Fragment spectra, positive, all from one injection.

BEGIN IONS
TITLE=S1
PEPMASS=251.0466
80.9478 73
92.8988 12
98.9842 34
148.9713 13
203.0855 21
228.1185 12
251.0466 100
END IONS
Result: Reads as inorganic or metal-containing ion. The spectrum may be mixed. RT 2.7 min. Collision energy 21.

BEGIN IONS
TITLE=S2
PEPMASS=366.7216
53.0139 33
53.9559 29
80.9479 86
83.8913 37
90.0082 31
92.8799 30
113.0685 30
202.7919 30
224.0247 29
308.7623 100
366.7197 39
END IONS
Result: Reads as inorganic or metal-containing ion. The spectrum may be mixed. RT 2.8 min. Collision energy 21.

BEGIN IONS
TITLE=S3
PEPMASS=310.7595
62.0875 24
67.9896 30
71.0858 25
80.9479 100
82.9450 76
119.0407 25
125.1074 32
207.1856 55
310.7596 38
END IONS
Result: Unknown. RT 2.8 min. Collision energy 21.

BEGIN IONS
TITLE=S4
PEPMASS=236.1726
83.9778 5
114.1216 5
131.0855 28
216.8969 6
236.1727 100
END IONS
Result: Ion formula probably C15H23O2+. The selected precursor is its M+1 isotope peak. RT 2.9 min. Collision energy 21.

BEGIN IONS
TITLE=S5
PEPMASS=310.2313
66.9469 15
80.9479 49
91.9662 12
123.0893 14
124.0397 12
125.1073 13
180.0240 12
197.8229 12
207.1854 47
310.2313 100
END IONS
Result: No annotation. RT 2.9 min. Collision energy 21.

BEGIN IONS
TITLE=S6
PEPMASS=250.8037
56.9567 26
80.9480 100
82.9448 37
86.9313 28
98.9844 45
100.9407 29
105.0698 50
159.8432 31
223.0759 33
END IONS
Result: Reads as inorganic or metal-containing ion. The spectrum may be mixed. RT 3.0 min. Collision energy 21.

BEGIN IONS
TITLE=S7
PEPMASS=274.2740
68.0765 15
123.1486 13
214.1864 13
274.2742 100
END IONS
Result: Ion formula probably C16H36NO2+. The spectrum may be mixed. RT 3.0 min. Collision energy 21.

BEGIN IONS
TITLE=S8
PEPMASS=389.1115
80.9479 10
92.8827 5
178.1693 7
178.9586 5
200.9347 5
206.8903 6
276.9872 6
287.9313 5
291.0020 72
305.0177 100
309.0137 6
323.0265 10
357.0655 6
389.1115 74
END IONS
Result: Reads as metal adduct ion. RT 3.1 min. Collision energy 21.

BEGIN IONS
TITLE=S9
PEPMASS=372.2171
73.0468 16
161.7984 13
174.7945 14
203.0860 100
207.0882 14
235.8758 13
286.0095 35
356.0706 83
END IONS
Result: Ion formula probably C22H30NO4+. RT 3.2 min. Collision energy 21.

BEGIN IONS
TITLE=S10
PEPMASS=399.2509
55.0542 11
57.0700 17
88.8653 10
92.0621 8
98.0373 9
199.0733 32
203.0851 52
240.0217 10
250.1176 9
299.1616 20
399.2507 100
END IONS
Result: Ion formula probably C18H40O7P+. RT 3.2 min. Collision energy 21.

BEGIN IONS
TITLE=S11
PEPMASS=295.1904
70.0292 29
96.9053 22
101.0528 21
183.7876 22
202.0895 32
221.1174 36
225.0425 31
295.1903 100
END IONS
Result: Ion formula probably C17H27O4+. This ion alone may not settle the call. RT 3.2 min. Collision energy 21.

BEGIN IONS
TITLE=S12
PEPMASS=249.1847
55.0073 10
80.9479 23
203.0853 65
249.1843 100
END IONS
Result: Ion formula probably C16H25O2+. RT 3.4 min. Collision energy 21.

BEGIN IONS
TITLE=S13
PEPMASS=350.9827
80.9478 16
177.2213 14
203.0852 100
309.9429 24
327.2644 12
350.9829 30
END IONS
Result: Reads as inorganic or metal-containing ion. This scan alone may not settle the call. RT 3.4 min. Collision energy 21.

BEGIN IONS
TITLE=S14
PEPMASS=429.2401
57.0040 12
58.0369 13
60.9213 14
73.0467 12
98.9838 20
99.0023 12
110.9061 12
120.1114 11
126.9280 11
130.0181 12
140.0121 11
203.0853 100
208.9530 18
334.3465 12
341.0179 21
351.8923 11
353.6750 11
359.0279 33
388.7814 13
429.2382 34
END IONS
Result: Reads as siloxane background ion. This scan alone may not settle the call. RT 3.4 min. Collision energy 21.

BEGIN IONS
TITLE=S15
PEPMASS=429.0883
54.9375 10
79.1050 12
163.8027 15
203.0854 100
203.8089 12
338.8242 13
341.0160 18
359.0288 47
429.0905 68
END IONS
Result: Reads as siloxane background ion. The spectrum may be mixed. RT 3.6 min. Collision energy 21.

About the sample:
Sample origin: Homo sapiens; human cytomegalovirus
Instrument: Thermo Orbitrap Exploris 240
Method: positive mode, reversed phase C18
Treatment: HCMV infection with vehicle (water)
Strain: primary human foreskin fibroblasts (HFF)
Material: cultured primary fibroblast cells
Time: 72 hours post infection
Sample: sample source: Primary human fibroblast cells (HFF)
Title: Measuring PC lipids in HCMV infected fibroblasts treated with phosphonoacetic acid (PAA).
